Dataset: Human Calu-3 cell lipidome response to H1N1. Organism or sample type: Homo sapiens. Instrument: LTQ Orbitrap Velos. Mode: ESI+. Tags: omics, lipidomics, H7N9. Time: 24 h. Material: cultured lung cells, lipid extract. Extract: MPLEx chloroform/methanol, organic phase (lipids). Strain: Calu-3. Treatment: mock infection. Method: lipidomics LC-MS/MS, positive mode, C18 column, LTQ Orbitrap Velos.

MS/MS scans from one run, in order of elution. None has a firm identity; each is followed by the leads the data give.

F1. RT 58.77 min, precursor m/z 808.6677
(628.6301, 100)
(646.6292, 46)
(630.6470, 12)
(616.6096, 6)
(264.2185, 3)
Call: Ion formula C48H90NO8+; adduct and structure open. A better scan would help confirm this.

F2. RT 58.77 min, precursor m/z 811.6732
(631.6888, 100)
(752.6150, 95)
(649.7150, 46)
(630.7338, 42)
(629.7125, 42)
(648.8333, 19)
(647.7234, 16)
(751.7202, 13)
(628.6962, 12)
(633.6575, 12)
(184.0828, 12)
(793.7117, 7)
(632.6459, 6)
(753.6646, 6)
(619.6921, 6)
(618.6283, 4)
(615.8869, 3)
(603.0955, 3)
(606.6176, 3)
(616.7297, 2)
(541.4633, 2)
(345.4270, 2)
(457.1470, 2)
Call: Ion formula C47H92N2O6P+; adduct and structure open. A better scan would help confirm this.

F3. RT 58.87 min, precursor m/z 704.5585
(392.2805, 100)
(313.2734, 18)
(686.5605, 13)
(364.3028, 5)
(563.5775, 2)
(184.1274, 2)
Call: Ion formula C39H79NO7P+; adduct and structure open. A better scan would help confirm this.

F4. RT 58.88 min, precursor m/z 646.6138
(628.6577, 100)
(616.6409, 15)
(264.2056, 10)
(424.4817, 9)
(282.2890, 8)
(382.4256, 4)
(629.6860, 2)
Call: Ion formula C42H80NO3+; adduct and structure open. A better scan would help confirm this. Much of the strong signal is not assigned to this ion.

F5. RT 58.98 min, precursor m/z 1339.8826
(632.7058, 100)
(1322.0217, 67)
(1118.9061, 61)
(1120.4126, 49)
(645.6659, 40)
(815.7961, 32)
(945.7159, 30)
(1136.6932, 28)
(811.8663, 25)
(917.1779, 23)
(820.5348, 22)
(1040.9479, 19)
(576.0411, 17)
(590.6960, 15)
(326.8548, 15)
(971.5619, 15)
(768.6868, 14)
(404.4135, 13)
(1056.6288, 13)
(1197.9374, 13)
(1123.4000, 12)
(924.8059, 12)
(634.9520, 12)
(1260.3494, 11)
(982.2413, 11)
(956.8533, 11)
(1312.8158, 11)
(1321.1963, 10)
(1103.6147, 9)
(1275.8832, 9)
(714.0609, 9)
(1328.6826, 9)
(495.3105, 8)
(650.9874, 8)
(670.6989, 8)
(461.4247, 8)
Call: Ion formula probably C68H127N2O23+. Another ion of the same compound would help confirm this. Much of the strong signal is not assigned to this ion.

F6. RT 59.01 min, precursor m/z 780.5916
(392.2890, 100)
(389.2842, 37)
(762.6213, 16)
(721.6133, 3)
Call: Ion formula probably C45H83NO7P+.

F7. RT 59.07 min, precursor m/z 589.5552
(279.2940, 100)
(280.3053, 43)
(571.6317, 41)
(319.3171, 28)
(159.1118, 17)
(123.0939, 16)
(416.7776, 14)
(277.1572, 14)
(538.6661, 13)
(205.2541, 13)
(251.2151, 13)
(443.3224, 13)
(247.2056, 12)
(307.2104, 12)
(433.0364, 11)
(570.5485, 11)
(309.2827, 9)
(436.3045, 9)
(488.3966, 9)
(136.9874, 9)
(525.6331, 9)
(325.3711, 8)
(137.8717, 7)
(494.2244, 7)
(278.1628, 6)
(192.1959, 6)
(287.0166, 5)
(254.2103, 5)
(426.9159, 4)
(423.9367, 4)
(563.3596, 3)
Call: Ion formula C39H73O3+; adduct and structure open. A better scan would help confirm this.

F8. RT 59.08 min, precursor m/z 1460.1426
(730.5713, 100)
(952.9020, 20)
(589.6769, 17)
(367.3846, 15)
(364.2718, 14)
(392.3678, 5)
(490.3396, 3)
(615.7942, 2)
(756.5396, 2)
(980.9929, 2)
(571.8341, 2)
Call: Ion formula probably C82H161N2O14P2+. Another ion of the same compound would help confirm this. Much of the strong signal is not assigned to this ion.

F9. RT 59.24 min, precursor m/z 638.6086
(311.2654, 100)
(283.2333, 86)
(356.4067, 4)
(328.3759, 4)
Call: Ion formula C40H80NO4+; adduct and structure open. A better scan would help confirm this. Much of the strong signal is not assigned to this ion.

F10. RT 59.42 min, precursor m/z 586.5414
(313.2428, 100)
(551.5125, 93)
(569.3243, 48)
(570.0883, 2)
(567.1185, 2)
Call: Ion formula probably C35H72NO5+.

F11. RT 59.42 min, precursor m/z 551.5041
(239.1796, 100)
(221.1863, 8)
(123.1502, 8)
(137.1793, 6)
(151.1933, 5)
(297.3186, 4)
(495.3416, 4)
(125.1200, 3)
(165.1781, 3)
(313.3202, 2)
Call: Ion formula C35H67O4+; adduct and structure open. Likely class: Glycerolipids. A better scan would help confirm this.
Peak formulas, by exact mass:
- 239.1796 C18H23+

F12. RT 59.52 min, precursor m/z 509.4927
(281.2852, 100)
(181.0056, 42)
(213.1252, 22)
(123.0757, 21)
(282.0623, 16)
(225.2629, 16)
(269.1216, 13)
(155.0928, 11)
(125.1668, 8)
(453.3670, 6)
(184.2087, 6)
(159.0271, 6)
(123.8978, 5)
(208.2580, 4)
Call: Ion formula probably C33H65O3+. A better scan would help confirm this.

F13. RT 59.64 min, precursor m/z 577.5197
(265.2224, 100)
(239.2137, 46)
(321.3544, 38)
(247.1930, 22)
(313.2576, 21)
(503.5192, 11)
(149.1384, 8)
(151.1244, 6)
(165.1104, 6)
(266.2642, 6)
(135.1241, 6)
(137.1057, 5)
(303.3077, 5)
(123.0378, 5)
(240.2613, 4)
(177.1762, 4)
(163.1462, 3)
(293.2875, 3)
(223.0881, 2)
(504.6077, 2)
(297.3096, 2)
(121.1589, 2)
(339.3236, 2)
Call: Ion formula C37H69O4+; adduct and structure open. A better scan would help confirm this.

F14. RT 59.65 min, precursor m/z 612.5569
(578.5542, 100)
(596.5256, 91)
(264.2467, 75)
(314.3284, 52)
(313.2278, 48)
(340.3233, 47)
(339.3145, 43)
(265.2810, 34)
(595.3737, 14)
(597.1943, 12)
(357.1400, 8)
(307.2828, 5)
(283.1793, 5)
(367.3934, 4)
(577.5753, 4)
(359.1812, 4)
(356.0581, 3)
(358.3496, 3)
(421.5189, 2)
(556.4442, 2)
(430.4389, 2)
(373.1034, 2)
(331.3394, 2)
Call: Ion formula C37H74NO5+; adduct and structure open.

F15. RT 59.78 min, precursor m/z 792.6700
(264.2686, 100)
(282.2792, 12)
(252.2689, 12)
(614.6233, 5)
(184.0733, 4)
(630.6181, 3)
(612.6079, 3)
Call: Likely the lipid HexCer 42:2;O2 (C48H91NO8, [M+H-H2O]+).
Peak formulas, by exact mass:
- 252.2689 C17H34N+
- 264.2686 C18H34N+
- 282.2792 C18H36NO+
- 614.6233 C42H80NO+

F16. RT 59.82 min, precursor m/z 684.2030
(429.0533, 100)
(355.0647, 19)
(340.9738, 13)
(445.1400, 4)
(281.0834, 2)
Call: Reads as siloxane background ion. A better scan would help confirm this.
